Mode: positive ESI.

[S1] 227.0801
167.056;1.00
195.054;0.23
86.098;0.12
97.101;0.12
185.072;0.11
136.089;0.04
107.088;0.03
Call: Neutral losses: CH4O to 195.054. Tentative composition C13H11N2O2+. Some main peaks are unassigned, so the spectrum may be mixed. Observed at 861 s.

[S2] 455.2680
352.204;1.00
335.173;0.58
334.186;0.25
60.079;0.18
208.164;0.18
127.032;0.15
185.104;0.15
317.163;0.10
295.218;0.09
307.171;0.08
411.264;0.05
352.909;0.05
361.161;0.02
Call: Fragments with one fitting formula: 60.079 C3H10N+. Formula candidates: C22H39N4O4S+ (score 0.09, explains 93%). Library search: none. Observed at 876 s.

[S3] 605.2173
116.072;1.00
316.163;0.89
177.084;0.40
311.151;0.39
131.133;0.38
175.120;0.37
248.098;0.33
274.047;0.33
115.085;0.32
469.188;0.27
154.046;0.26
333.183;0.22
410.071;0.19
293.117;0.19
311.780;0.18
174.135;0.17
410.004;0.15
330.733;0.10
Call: Fragments with one fitting formula: 116.072 C5H10NO2+, 115.085 C5H11N2O+. No confident formula. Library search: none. Observed at 881 s.

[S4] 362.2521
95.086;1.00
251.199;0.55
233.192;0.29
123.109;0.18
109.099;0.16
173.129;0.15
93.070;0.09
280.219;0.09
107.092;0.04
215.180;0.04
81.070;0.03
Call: Fragments with one fitting formula: 95.086 C7H11+, 93.070 C7H9+. No confident formula. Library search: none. Observed at 898 s.

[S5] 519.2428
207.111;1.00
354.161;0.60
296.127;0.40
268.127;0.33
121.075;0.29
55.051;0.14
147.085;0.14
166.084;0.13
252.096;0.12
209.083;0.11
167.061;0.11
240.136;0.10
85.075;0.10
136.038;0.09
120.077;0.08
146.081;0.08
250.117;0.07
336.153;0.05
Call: Fragments with one fitting formula: 146.081 C6H12NO3+, 85.075 C4H9N2+. No confident formula. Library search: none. Observed at 946 s.

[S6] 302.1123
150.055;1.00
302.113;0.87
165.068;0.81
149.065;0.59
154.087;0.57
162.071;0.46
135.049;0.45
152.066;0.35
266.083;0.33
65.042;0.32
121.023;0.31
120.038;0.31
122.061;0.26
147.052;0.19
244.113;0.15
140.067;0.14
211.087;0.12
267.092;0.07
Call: [M+H]+ of C15H15N3O4, probably Cc1ncc(CO)c(C=NNC(=O)c2ccc(O)cc2)c1O. Observed at 952 s.
Chance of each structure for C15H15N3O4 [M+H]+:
  Cc1ncc(CO)c(C=NNC(=O)c2ccc(O)cc2)c1O, p=0.70
  other, p=0.30

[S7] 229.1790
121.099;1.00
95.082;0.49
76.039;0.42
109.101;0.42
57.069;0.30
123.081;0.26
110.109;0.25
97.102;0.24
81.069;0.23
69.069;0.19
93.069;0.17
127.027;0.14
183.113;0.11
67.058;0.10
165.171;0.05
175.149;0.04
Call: Fragments with one fitting formula: 97.102 C7H13+, 69.069 C5H9+, 57.069 C4H9+. No confident formula. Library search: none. Observed at 958 s.

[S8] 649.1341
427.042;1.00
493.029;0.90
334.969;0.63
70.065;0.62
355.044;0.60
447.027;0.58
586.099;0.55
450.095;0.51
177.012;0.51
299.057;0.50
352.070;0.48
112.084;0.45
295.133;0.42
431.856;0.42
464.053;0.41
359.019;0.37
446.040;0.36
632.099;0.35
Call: Fragments with one fitting formula: 70.065 C4H8N+. Commonly read as 70.065 (proline immonium), though other structures fit. No confident formula. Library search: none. Observed at 966 s.

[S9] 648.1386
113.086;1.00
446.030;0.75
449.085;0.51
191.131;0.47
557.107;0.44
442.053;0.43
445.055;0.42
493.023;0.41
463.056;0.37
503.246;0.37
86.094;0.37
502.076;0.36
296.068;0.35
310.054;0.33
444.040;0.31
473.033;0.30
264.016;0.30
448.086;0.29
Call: Neutral losses: C6H10O4 to 502.076, C8H13NO5 to 445.055. No confident formula. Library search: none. Observed at 967 s.

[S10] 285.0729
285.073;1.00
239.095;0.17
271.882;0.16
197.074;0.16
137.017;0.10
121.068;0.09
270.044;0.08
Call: Tentative composition C16H13O5+. A better scan would help confirm this. Observed at 974 s.

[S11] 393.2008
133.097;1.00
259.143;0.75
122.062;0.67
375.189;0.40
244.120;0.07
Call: Neutral losses: H2O to 375.189. [M+H]+ of C20H28N2O6; best candidate, uncertain: Hunanamycin A, Cc1cc2c3c(c1C)C(C)(C)CCn3c(=O)c(=O)n2CC(O)C(O)C(O)CO. Observed at 974 s.
Chance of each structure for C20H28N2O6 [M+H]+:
  Hunanamycin A, Cc1cc2c3c(c1C)C(C)(C)CCn3c(=O)c(=O)n2CC(O)C(O)C(O)CO, p=0.56
  Cc1cc2nc(OCC(O)C(O)C(O)CO)c(=O)n3c2c(c1C)C(C)(C)CC3, p=0.14
  other, p=0.30

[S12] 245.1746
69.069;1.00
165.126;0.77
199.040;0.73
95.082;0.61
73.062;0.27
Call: Tentative composition C13H25O4+. Observed at 977 s.

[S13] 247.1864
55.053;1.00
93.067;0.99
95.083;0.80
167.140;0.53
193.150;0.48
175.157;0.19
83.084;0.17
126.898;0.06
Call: Fragments with one fitting formula: 83.084 C6H11+. No confident formula. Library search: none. Observed at 983 s.

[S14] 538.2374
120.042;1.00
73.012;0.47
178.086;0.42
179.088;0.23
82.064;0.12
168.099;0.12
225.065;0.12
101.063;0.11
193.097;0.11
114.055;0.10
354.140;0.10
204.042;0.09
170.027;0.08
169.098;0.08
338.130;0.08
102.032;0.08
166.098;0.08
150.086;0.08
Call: Formula candidates: C29H36N3O5S+ (score 0.08, explains 92%). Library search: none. Observed at 1023 s.

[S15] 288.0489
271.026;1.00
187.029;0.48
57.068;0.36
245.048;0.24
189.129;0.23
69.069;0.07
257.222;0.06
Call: Fragments with one fitting formula: 69.069 C5H9+, 57.068 C4H9+. No confident formula. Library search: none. Observed at 1048 s.

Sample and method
Organism or sample type: Streptomyces sp.
MS platform: 6530A Q-TOF LC/MS
Title: Mexican Actinobacterial Isolates
MassIVE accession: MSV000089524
